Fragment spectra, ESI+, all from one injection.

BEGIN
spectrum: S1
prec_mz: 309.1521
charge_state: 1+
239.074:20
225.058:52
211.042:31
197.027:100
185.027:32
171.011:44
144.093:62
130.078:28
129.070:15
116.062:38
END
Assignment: Tentative composition C17H25O3S+. This ion alone may not settle the call. Estimated probability 0.77. Retention time: 357 s.
Peaks:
  116.062: C9H8+•
  129.070: C10H9+
  130.078: C10H10+•
  144.093: C11H12+•
  171.011: C7H7O3S+
  185.027: C8H9O3S+
  197.027: C9H9O3S+
  211.042: C10H11O3S+
  225.058: C11H13O3S+
  239.074: C12H15O3S+

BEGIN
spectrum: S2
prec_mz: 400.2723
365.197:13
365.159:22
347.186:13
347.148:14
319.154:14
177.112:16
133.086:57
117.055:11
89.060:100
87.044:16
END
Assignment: By mass alone: 133.086 C6H13O3+, 117.055 C5H9O3+, 89.060 C4H9O2+, 87.044 C4H7O2+. No formula scored well. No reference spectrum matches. Retention time: 359 s.

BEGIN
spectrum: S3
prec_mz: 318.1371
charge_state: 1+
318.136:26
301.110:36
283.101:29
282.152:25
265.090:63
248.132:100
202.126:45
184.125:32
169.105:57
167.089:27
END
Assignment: Tentative composition C14H24NO5S+. Estimated probability 0.84. Retention time: 373 s.
Peaks:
  167.089: C10H15S+
  169.105: C10H17S+
  202.126: C10H20NOS+
  248.132: C11H22NO3S+
  265.090: C14H17O3S+
  283.101: C14H19O4S+
  301.110: C14H21O5S+
  318.136: C14H24NO5S+ precursor

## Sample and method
Source given for the study: environmental samples
MS platform: Q Exactive
Study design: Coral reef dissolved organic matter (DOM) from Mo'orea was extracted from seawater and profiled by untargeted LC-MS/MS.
Method: Q Exactive LC-MS/MS, PPL extract
Material: seawater DOM (PPL extract)
Setting: coral reef, Mo'orea
Study: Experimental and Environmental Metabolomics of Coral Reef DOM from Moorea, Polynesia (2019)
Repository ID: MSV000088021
